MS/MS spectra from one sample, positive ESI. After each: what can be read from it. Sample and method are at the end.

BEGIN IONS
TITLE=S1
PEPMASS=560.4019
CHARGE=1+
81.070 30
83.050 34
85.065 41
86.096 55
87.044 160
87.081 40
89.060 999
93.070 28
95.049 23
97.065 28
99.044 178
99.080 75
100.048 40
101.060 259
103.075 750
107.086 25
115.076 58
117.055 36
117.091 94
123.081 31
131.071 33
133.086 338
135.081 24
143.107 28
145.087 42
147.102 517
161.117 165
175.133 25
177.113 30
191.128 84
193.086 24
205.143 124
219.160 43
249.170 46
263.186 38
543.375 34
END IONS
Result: Ion C26H58NO11+, likely [M+NH4]+ of C26H54O11; structure open. Class: Organooxygen compounds. This scan alone may not settle the call. Observed at 403 s.
Assigned peaks: 85.065 C5H9O+; 87.044 C4H7O2+; 89.060 C4H9O2+; 99.044 C5H7O2+; 99.080 C6H11O+; 101.060 C5H9O2+; 103.075 C5H11O2+; 115.076 C6H11O2+; 117.091 C6H13O2+; 133.086 C6H13O3+; 145.087 C7H13O3+; 147.102 C7H15O3+; 161.117 C8H17O3+; 191.128 C9H19O4+; 205.143 C10H21O4+; 249.170 C12H25O5+
Chance of each structure for C26H54O11 [M+NH4]+: CC(CO)OCC(C)OCC(C)OCC(C)OCC(C)OCC(C)OCCOCCOCCOCCO (in silico): 0.15; not listed: 0.85

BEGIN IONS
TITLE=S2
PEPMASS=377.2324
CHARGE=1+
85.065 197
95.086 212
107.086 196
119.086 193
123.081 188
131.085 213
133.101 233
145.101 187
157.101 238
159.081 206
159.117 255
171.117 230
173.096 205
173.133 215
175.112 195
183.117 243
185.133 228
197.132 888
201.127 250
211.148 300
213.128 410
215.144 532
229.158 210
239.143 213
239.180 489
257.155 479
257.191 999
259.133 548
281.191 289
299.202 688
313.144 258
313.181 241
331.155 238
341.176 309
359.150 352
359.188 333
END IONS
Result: Ion C22H33O5+, likely [M+H]+ of C22H32O5; structure open. Observed at 405 s.
Assigned peaks: 85.065 C5H9O+; 95.086 C7H11+; 107.086 C8H11+; 119.086 C9H11+; 123.081 C8H11O+; 131.085 C10H11+; 133.101 C10H13+; 145.101 C11H13+; 157.101 C12H13+; 159.081 C11H11O+; 159.117 C12H15+; 171.117 C13H15+; 173.096 C12H13O+; 173.133 C13H17+; 175.112 C12H15O+; 183.117 C14H15+; 185.133 C14H17+; 197.132 C15H17+; 201.127 C14H17O+; 211.148 C16H19+; 213.128 C15H17O+; 215.144 C15H19O+; 229.158 C16H21O+; 239.180 C18H23+; 257.155 C17H21O2+; 257.191 C18H25O+; 259.133 C16H19O3+; 313.181 C20H25O3+

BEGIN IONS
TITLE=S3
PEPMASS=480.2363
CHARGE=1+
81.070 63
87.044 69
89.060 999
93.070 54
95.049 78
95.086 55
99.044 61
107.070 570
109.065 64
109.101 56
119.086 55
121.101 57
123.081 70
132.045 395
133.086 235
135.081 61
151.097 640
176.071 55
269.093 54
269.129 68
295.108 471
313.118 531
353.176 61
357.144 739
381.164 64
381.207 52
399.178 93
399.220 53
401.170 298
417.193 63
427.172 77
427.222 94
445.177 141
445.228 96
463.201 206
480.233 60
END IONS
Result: Fragments with one fitting formula: 151.097 C6H15O4+, 135.081 C9H11O+, 133.086 C6H13O3+, 123.081 C8H11O+, 121.101 C9H13+, 119.086 C9H11+, 109.101 C8H13+, 109.065 C7H9O+, 107.070 C4H11O3+, 99.044 C5H7O2+, 95.086 C7H11+, 95.049 C6H7O+, 93.070 C7H9+, 89.060 C4H9O2+, 87.044 C4H7O2+, 81.070 C6H9+. Observed at 410 s.

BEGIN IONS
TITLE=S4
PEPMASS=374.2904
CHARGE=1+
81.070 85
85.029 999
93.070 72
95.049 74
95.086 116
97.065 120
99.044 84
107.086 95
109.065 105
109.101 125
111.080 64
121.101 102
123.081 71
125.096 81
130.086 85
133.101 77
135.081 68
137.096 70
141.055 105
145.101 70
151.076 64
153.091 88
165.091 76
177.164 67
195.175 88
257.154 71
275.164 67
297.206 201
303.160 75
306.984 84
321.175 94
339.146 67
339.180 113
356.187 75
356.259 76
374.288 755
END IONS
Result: Tentative formulas, best first: C20H40NO5+ 0.61. Assuming C20H40NO5+: fragment formulas: 297.206 C17H29O4+, 195.175 C13H23O+, 177.164 C13H21+, 165.091 C10H13O2+, 153.091 C9H13O2+, 151.076 C9H11O2+, 145.101 C11H13+, 141.055 C7H9O3+, 137.096 C9H13O+, 135.081 C9H11O+, 133.101 C10H13+, 125.096 C8H13O+, 123.081 C8H11O+, 121.101 C9H13+, 111.080 C7H11O+, 109.101 C8H13+, 109.065 C7H9O+, 107.086 C8H11+, 99.044 C5H7O2+, 97.065 C6H9O+, 95.086 C7H11+, 95.049 C6H7O+, 93.070 C7H9+, 85.029 C4H5O2+, 81.070 C6H9+. Observed at 411 s.

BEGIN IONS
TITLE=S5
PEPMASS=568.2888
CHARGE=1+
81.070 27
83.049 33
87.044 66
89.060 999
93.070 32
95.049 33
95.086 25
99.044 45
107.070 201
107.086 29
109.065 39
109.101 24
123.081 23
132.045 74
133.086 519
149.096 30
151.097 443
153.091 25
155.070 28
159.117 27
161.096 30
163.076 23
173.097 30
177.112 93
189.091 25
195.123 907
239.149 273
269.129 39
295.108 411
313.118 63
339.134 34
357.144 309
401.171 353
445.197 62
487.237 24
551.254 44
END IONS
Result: Fragments with one fitting formula: 151.097 C6H15O4+, 133.086 C6H13O3+, 107.070 C4H11O3+, 89.060 C4H9O2+, 87.044 C4H7O2+. Observed at 424 s.

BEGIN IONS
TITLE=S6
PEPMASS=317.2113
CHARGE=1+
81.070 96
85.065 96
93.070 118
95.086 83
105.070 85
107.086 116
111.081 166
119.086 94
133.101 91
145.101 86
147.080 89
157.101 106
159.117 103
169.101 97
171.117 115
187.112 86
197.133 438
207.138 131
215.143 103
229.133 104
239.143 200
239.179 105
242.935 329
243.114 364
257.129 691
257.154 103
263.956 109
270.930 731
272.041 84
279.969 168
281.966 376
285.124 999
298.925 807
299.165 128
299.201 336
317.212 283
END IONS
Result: The ion is C20H29O3+. This scan alone may not settle the call. Some main peaks are unassigned, so the spectrum may be mixed. Observed at 430 s.

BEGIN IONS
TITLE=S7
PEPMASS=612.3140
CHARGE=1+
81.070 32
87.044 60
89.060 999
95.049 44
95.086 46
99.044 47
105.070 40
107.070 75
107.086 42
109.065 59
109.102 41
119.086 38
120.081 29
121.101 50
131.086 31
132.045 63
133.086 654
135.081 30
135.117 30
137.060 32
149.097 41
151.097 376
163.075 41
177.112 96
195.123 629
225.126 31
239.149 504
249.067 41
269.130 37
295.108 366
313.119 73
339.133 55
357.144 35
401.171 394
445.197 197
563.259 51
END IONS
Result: Fragments with one fitting formula: 151.097 C6H15O4+, 133.086 C6H13O3+, 121.101 C9H13+, 109.065 C7H9O+, 107.070 C4H11O3+, 89.060 C4H9O2+, 87.044 C4H7O2+. Observed at 431 s.

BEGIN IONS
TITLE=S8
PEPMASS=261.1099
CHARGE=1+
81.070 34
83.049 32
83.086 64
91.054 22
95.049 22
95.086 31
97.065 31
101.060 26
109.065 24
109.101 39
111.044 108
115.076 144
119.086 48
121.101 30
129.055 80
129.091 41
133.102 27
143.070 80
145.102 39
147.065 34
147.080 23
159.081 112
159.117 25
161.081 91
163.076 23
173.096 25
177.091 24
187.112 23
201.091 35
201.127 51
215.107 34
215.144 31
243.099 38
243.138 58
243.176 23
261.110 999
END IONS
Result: Ion C13H18NaO4+, likely [M+Na]+ of C13H18O4; structure open. Observed at 437 s.
Assigned peaks: 81.070 C6H9+; 83.049 C5H7O+; 83.086 C6H11+; 91.054 C7H7+; 95.049 C6H7O+; 95.086 C7H11+; 97.065 C6H9O+; 101.060 C5H9O2+; 109.065 C7H9O+; 109.101 C8H13+; 111.044 C6H7O2+; 115.076 C6H11O2+; 119.086 C9H11+; 121.101 C9H13+; 129.055 C6H9O3+; 129.091 C7H13O2+; 133.102 C10H13+; 143.070 C7H11O3+; 145.102 C11H13+; 147.065 C6H11O4+; 147.080 C10H11O+; 159.081 C11H11O+; 159.117 C12H15+; 161.081 C7H13O4+; 163.076 C10H11O2+; 173.096 C12H13O+; 177.091 C11H13O2+; 187.112 C13H15O+; 201.091 C13H13O2+; 243.099 C13H16NaO3+; 261.110 C13H18NaO4+ precursor

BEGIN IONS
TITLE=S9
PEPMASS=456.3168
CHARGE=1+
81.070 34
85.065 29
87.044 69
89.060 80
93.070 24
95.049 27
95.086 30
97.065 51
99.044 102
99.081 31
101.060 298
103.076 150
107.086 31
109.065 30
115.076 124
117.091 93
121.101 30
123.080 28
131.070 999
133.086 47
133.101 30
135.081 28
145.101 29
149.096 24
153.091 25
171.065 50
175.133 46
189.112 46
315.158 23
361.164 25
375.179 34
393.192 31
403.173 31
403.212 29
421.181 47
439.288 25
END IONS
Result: Ion C21H46NO9+, likely [M+NH4]+ of C21H42O9; structure open. This scan alone may not settle the call. Observed at 439 s.
Assigned peaks: 87.044 C4H7O2+; 89.060 C4H9O2+; 97.065 C6H9O+; 99.044 C5H7O2+; 101.060 C5H9O2+; 103.076 C5H11O2+; 115.076 C6H11O2+; 117.091 C6H13O2+; 131.070 C6H11O3+; 133.086 C6H13O3+; 171.065 C8H11O4+; 175.133 C9H19O3+; 189.112 C9H17O4+
Chance of each structure for C21H42O9 [M+NH4]+: CC(O)COC(C)COC(C)COC(C)COC(C)COC(C)COC(C)C(=O)O (in silico): 0.14; CC(O)COC(C)COC(C)COC(C)COC(C)COC(C)COCCC(=O)O: 0.03; not listed: 0.83

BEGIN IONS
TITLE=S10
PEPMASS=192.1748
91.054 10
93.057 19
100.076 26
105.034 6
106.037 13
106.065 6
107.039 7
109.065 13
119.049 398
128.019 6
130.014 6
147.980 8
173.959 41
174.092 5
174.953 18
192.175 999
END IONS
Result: Ion formula probably C13H22N+. Observed at 444 s.

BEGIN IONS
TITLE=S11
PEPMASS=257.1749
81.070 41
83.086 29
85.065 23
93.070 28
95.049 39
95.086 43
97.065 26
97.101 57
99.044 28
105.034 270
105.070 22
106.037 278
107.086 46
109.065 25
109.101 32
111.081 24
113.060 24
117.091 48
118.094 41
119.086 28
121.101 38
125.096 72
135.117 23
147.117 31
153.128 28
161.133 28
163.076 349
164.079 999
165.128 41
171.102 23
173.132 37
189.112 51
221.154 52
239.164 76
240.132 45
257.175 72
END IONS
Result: Ion formula probably C14H25O4+. This scan alone may not settle the call. Some main peaks are unassigned, so the spectrum may be mixed. Observed at 459 s.

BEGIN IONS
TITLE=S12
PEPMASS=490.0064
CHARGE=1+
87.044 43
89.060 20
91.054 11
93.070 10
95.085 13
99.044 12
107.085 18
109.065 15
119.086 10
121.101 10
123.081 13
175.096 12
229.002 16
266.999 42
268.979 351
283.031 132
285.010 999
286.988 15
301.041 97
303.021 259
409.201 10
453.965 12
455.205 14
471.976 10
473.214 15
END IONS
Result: Reads as siloxane background ion. Observed at 464 s.

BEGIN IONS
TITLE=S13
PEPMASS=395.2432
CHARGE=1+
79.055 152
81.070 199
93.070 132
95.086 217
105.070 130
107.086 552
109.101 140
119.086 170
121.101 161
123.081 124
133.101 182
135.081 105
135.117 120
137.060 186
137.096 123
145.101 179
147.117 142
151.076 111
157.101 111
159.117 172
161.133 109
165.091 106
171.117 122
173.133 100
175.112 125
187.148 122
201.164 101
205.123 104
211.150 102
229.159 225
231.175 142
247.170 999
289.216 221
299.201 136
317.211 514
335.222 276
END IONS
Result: Ion C22H35O6+, likely [M+H]+ of C22H34O6; structure open. Observed at 471 s.
Assigned peaks: 79.055 C6H7+; 81.070 C6H9+; 93.070 C7H9+; 95.086 C7H11+; 105.070 C8H9+; 107.086 C8H11+; 109.101 C8H13+; 119.086 C9H11+; 121.101 C9H13+; 123.081 C8H11O+; 133.101 C10H13+; 135.081 C9H11O+; 135.117 C10H15+; 137.060 C8H9O2+; 137.096 C9H13O+; 145.101 C11H13+; 147.117 C11H15+; 151.076 C9H11O2+; 157.101 C12H13+; 159.117 C12H15+; 161.133 C12H17+; 165.091 C10H13O2+; 171.117 C13H15+; 173.133 C13H17+; 175.112 C12H15O+; 187.148 C14H19+; 201.164 C15H21+; 205.123 C13H17O2+; 229.159 C16H21O+; 231.175 C16H23O+; 247.170 C16H23O2+; 289.216 C19H29O2+; 299.201 C20H27O2+; 317.211 C20H29O3+; 335.222 C20H31O4+

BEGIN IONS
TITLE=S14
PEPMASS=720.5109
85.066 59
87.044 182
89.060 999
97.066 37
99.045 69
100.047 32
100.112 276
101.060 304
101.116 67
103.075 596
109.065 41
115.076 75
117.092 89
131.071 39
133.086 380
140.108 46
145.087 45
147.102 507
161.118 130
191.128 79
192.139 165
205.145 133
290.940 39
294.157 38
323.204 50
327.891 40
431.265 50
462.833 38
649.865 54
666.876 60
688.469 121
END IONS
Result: Ion formula probably C34H74NO14+. Observed at 475 s.
Assigned peaks: 85.066 C5H9O+; 87.044 C4H7O2+; 89.060 C4H9O2+; 99.045 C5H7O2+; 101.060 C5H9O2+; 103.075 C5H11O2+; 109.065 C7H9O+; 115.076 C6H11O2+; 117.092 C6H13O2+; 133.086 C6H13O3+; 145.087 C7H13O3+; 147.102 C7H15O3+; 161.118 C8H17O3+; 191.128 C9H19O4+; 192.139 C12H18NO+

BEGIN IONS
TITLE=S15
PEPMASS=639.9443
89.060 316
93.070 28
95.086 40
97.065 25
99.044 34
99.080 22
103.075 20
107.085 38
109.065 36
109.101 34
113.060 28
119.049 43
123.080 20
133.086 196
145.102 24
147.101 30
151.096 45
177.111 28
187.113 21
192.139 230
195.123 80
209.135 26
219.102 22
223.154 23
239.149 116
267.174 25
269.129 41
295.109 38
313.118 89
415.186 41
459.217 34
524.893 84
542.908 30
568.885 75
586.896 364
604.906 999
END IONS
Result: Losses from the precursor: H2O + NH3 to 604.906. Fragments with one fitting formula: 133.086 C6H13O3+, 89.060 C4H9O2+. Observed at 477 s.

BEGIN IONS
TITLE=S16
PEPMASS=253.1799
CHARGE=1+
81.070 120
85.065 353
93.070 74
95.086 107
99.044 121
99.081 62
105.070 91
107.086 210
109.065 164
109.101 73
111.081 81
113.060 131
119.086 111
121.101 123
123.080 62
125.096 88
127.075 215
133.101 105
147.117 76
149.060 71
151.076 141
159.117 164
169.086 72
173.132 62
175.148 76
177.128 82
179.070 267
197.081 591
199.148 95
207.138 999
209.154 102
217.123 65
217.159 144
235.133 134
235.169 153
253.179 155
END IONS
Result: Ion C15H25O3+, likely [M+H]+ of C15H24O3; structure open. Observed at 482 s.
Assigned peaks: 81.070 C6H9+; 85.065 C5H9O+; 93.070 C7H9+; 95.086 C7H11+; 99.044 C5H7O2+; 99.081 C6H11O+; 105.070 C8H9+; 107.086 C8H11+; 109.065 C7H9O+; 109.101 C8H13+; 111.081 C7H11O+; 113.060 C6H9O2+; 119.086 C9H11+; 121.101 C9H13+; 123.080 C8H11O+; 125.096 C8H13O+; 127.075 C7H11O2+; 133.101 C10H13+; 147.117 C11H15+; 151.076 C9H11O2+; 159.117 C12H15+; 169.086 C9H13O3+; 173.132 C13H17+; 175.148 C13H19+; 177.128 C12H17O+; 199.148 C15H19+; 207.138 C13H19O2+; 209.154 C13H21O2+; 217.159 C15H21O+; 235.169 C15H23O2+; 253.179 C15H25O3+ precursor

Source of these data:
Source given for the study: environmental samples
Acquired on: Q Exactive
Study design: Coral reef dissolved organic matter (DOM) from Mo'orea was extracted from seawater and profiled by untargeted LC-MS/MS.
Sample: method: Q Exactive LC-MS/MS, PPL extract; material: seawater DOM (PPL extract); setting: coral reef, Mo'orea
Dataset: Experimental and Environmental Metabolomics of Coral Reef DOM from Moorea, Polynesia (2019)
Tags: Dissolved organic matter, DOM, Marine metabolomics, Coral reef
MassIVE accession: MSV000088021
